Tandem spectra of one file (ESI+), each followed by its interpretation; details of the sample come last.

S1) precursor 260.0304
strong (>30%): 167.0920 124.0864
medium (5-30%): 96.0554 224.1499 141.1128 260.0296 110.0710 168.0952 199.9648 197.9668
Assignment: No confident formula. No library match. Observed at 4.6 min.

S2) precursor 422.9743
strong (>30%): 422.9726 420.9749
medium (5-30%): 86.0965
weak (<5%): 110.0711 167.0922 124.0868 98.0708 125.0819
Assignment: By mass alone: 110.0711 C5H8N3+, 86.0965 C5H12N+. No confident formula. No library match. Observed at 4.7 min.

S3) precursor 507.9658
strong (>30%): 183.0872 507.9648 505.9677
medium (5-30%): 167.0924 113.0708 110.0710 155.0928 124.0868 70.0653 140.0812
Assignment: By mass alone: 155.0928 C6H11N4O+, 140.0812 C6H10N3O+, 124.0868 C6H10N3+, 113.0708 C5H9N2O+, 110.0710 C5H8N3+, 70.0653 C4H8N+. No confident formula. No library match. Observed at 4.6 min.

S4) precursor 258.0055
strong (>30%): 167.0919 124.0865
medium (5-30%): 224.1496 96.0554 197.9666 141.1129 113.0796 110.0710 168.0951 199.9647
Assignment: No confident formula. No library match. Observed at 4.6 min.

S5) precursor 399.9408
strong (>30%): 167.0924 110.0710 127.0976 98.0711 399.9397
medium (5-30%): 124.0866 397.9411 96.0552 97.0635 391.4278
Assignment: By mass alone: 127.0976 C5H11N4+, 124.0866 C6H10N3+, 110.0710 C5H8N3+, 98.0711 C4H8N3+, 96.0552 C4H6N3+. No confident formula. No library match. Observed at 4.7 min.

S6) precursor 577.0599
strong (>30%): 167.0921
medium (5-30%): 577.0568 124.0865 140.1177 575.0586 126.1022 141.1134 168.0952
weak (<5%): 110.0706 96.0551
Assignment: By mass alone: 141.1134 C6H13N4+, 140.1177 C7H14N3+, 126.1022 C6H12N3+, 124.0865 C6H10N3+. No confident formula. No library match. Observed at 4.7 min.

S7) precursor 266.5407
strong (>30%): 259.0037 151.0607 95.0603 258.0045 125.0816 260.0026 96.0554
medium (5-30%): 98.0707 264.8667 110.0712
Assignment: No confident formula. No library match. Observed at 4.6 min.

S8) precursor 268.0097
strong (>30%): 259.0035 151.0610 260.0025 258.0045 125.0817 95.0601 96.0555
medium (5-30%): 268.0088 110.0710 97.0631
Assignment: No confident formula. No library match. Observed at 4.6 min.

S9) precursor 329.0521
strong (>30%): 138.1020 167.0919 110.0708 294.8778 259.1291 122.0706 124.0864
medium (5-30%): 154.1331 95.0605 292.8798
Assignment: By mass alone: 124.0864 C6H10N3+, 122.0706 C6H8N3+, 110.0708 C5H8N3+, 95.0605 C5H7N2+. No confident formula. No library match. Observed at 4.7 min.

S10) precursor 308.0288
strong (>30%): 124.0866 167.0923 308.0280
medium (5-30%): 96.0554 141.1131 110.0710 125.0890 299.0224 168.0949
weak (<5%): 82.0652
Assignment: By mass alone: 124.0866 C6H10N3+, 110.0710 C5H8N3+, 96.0554 C4H6N3+. No confident formula. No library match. Observed at 4.7 min.

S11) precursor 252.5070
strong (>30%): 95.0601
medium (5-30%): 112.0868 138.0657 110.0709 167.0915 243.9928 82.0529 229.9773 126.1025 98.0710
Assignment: No confident formula. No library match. Observed at 4.6 min.

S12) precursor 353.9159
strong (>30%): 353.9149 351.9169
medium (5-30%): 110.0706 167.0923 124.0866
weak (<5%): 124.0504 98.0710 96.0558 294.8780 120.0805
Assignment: By mass alone: 124.0866 C6H10N3+, 124.0504 C5H6N3O+, 120.0805 C8H10N+, 110.0706 C5H8N3+, 98.0710 C4H8N3+, 96.0558 C4H6N3+. No confident formula. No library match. Observed at 4.6 min.

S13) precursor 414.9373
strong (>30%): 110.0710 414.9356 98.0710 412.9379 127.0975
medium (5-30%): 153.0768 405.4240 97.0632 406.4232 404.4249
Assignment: By mass alone: 153.0768 C6H9N4O+, 127.0975 C5H11N4+, 110.0710 C5H8N3+, 98.0710 C4H8N3+. No confident formula. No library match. Observed at 4.6 min.

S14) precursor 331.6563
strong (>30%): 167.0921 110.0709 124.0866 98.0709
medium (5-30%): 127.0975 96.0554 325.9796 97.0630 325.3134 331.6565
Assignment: By mass alone: 127.0975 C5H11N4+, 124.0866 C6H10N3+, 110.0709 C5H8N3+, 98.0709 C4H8N3+, 96.0554 C4H6N3+. No confident formula. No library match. Observed at 4.6 min.

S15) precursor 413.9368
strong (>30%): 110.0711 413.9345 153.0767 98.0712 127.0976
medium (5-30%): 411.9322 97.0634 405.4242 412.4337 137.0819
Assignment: By mass alone: 153.0767 C6H9N4O+, 137.0819 C6H9N4+, 127.0976 C5H11N4+, 110.0711 C5H8N3+, 98.0712 C4H8N3+. No confident formula. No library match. Observed at 4.7 min.

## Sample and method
Organism: Suberea (sponge)
Study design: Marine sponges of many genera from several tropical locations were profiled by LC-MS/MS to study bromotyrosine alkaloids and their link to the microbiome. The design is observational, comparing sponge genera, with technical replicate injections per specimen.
Setting: Solomon Islands
Extract: dichloromethane-methanol (1:1)
Material: frozen sponge tissue
Method: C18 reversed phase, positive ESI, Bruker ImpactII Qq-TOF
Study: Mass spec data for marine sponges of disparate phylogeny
Tags: Marine sponge, Natural products
Accession: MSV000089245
